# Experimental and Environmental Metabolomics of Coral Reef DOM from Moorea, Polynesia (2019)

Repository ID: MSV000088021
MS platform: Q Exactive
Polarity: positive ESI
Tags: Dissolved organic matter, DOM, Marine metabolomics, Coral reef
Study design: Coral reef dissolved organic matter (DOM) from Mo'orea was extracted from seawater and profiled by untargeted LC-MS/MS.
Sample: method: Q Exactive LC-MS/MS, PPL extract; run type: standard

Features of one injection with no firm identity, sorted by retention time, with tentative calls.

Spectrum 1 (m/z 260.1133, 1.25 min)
97.0649 20 C6H9O+
100.0758 20 C5H10NO+
110.0602 19 C6H8NO+
130.0862 18 C6H12NO2+
136.0760 20 C8H10NO+
144.0659 19 C6H10NO3+
152.0707 64 C8H10NO2+
154.0863 40 C8H12NO2+
160.0971 24 C7H14NO3+
161.0931 21
165.0912 23 C10H13O2+ (loss of CH5NO4)
180.0657 21 C9H10NO3+ (loss of C2H8O3)
182.0812 49 C9H12NO3+ (loss of C2H6O3)
186.0765 24 C8H12NO4+ (loss of C3H6O2)
200.0917 30 C9H14NO4+ (loss of C2H4O2)
214.1075 100 C10H16NO4+ (loss of CH2O2)
224.0918 35 C11H14NO4+ (loss of 2 H2O)
224.1647 26
225.1127 21
242.1018 23 C11H16NO5+ (loss of H2O)
242.1392 26
242.1748 62
Interpretation: Likely formula C11H17NO6 ([M+H]+, ion C11H18NO6+). Confidence 0.88.

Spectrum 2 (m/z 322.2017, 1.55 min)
95.0494 1 C6H7O+
97.0285 2 C5H5O2+
101.0598 3 C5H9O2+
111.0445 1 C6H7O2+
123.1045 3
129.0186 6 C5H5O4+
162.0763 2 C6H12NO4+
166.1232 2 C10H16NO+
176.0919 2 C7H14NO4+
180.1021 1 C10H14NO2+
181.1049 2
185.0811 5 C9H13O4+
194.1178 1 C11H16NO2+
195.0651 3 C10H11O4+
259.1086 1
277.1177 2
304.0736 4
304.1232 3
304.1630 3
304.1921 2 C18H26NO3+ (loss of H2O)
305.1133 1
322.2017 100 C18H28NO4+ precursor
Interpretation: Ion formula probably C18H28NO4+. Confidence 0.83.

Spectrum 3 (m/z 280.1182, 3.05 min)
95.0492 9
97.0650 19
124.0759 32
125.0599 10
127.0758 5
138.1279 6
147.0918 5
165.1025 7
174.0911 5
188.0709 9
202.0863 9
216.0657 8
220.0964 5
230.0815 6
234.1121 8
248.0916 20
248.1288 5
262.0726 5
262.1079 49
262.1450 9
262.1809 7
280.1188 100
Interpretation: Probably not a sample metabolite as such: calcium adduct ion, CaC11H23NO3Na+. Confidence 0.51.

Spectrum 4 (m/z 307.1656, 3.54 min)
97.0648 2 C6H9O+
158.0814 3 C7H12NO3+
159.0845 4
187.0887 2
202.0865 4 C12H12NO2+
203.1197 3
206.1186 2 C12H16NO2+
229.0989 8
230.0816 6 C13H12NO3+ (loss of C3H11NO)
233.1304 2
247.1079 7 C13H15N2O3+ (loss of C3H8O)
247.1450 4 C14H19N2O2+ (loss of C2H4O2)
257.1286 3 C15H17N2O2+ (loss of CH6O2)
261.1228 4 C14H17N2O3+ (loss of C2H6O)
262.1081 2 C14H16NO4+ (loss of C2H7N)
263.1395 2 C14H19N2O3+ (loss of C2H4O)
275.1037 6
275.1395 25 C15H19N2O3+ (loss of CH4O)
289.1185 19
289.1547 9 C16H21N2O3+ (loss of H2O)
290.1030 2
307.1670 100 C16H23N2O4+ precursor
Interpretation: Ion formula probably C16H23N2O4+. Confidence 0.75.

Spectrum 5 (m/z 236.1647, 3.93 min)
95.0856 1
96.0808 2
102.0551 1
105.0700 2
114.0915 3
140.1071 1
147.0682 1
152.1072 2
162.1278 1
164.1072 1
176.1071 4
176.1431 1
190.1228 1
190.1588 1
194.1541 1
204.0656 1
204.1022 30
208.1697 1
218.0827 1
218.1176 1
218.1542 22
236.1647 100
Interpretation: The ion is C14H22NO2+.

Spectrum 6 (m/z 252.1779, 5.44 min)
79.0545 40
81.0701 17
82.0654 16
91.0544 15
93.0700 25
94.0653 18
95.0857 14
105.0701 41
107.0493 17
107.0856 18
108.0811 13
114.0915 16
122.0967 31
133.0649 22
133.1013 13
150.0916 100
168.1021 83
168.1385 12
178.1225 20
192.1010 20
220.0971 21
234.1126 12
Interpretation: Fragments with one fitting formula: 133.1013 C10H13+, 122.0967 C8H12N+, 108.0811 C7H10N+, 107.0856 C8H11+, 105.0701 C8H9+, 95.0857 C7H11+, 94.0653 C6H8N+, 93.0700 C7H9+, 91.0544 C7H7+, 82.0654 C5H8N+, 81.0701 C6H9+, 79.0545 C6H7+.

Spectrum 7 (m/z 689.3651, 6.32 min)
85.0651 1
135.0680 4
176.1073 56 C11H14NO+
177.1152 14 C11H15NO+•
206.1179 16 C12H16NO2+
216.1023 2
234.1129 3 C13H16NO3+
601.3497 30
689.3658 100 C35H50N6NaO7+ precursor
Interpretation: Ion formula probably C35H50N6NaO7+. This ion alone may not settle the call. Confidence 0.53.

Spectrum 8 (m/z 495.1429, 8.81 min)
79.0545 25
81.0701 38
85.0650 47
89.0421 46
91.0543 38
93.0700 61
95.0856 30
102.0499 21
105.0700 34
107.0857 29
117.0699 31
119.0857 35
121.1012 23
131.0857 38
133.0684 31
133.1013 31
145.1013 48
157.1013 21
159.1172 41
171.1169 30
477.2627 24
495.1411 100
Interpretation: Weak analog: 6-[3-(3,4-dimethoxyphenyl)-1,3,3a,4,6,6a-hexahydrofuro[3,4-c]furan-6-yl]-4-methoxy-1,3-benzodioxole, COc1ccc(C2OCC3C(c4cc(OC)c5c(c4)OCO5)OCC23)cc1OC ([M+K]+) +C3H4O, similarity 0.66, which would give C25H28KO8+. Fragments with one fitting formula: 171.1169 C13H15+, 159.1172 C12H15+, 157.1013 C12H13+, 145.1013 C11H13+, 133.1013 C10H13+, 131.0857 C10H11+, 121.1012 C9H13+, 119.0857 C9H11+, 117.0699 C9H9+, 107.0857 C8H11+, 105.0700 C8H9+, 95.0856 C7H11+, 93.0700 C7H9+, 91.0543 C7H7+, 85.0650 C5H9O+, 81.0701 C6H9+, 79.0545 C6H7+.
